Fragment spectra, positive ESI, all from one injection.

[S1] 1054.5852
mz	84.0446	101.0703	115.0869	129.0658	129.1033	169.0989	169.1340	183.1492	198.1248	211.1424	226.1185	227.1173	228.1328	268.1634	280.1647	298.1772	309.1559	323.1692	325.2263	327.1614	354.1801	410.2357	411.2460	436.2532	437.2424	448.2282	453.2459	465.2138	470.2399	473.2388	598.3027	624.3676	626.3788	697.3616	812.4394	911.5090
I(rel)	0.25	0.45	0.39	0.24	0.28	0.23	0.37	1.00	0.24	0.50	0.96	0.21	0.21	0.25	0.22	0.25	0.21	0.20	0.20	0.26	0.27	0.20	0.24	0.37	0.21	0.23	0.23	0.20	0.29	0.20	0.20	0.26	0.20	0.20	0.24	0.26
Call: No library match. Formula: undetermined. Fragments with one fitting formula: 115.0869 C5H11N2O+, 101.0703 C4H9N2O+. RT 5.1 min.

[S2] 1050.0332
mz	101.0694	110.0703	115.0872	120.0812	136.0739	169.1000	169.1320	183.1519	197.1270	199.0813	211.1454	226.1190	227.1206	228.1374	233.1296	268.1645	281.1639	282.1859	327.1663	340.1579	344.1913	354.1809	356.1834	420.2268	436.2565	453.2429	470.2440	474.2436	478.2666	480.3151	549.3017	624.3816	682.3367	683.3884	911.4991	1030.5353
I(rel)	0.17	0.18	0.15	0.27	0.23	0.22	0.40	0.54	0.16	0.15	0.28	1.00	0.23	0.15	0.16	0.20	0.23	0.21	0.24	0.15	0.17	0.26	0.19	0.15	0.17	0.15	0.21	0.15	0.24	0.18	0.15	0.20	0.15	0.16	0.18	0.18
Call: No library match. Formula: undetermined. Fragments with one fitting formula: 120.0812 C8H10N+, 115.0872 C5H11N2O+. RT 5.2 min.

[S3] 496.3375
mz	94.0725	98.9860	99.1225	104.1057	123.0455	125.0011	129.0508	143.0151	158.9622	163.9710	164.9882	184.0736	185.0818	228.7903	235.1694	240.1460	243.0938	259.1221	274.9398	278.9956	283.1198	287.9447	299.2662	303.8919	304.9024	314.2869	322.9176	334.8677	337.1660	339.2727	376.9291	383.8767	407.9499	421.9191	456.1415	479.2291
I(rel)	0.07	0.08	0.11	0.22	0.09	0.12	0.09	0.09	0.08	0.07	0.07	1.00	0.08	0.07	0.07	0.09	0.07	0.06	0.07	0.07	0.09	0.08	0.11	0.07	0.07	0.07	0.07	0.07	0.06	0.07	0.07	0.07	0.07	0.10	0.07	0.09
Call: Ion formula probably C24H51NO7P+. (p = 0.68). RT 6.7 min.
Assigned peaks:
314.2869 C22H36N+
235.1694 C15H23O2+
185.0818 C9H13O4+
184.0736 C5H15NO4P+
125.0011 C2H6O4P+
123.0455 C7H7O2+
104.1057 C5H14NO+
98.9860 H4O4P+

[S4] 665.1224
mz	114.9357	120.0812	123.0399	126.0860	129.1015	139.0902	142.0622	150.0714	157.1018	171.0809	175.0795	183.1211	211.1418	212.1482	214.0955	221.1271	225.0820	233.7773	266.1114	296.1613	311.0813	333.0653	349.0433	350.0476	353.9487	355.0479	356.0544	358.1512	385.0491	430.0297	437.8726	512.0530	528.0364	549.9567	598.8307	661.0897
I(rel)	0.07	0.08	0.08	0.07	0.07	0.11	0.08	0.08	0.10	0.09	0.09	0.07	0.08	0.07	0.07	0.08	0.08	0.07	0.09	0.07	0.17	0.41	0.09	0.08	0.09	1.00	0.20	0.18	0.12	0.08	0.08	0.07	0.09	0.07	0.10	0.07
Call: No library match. Formula: undetermined. Fragments with one fitting formula: 157.1018 C12H13+, 120.0812 C8H10N+. RT 4.2 min.

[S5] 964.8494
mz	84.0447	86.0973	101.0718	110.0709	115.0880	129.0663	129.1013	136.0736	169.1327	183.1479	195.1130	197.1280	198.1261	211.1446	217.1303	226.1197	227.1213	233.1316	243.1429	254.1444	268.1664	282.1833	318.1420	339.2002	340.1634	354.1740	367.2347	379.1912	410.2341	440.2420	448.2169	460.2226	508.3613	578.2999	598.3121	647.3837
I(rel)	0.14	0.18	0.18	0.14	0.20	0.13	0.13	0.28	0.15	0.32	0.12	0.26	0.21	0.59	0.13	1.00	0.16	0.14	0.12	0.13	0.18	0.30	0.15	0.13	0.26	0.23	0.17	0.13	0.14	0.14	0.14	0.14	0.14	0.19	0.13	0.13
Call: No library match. Formula: undetermined. Fragments with one fitting formula: 115.0880 C5H11N2O+, 101.0718 C4H9N2O+, 86.0973 C5H12N+. RT 5.1 min.

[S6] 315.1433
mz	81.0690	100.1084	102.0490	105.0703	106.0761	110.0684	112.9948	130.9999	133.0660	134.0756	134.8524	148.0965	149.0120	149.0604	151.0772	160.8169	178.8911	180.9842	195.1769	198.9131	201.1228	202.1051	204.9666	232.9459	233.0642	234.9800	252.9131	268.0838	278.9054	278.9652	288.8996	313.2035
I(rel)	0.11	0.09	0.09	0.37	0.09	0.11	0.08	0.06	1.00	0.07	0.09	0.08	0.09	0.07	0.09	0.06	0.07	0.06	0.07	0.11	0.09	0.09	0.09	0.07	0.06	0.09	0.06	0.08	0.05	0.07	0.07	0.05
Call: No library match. Formula: undetermined. Fragments with one fitting formula: 148.0965 C6H14NO3+, 105.0703 C8H9+. RT 3.8 min.

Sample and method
Source: Homo sapiens
MS platform: maXis
Run details: method: RPLC positive mode, maXis impact HD; material: breast milk
Study: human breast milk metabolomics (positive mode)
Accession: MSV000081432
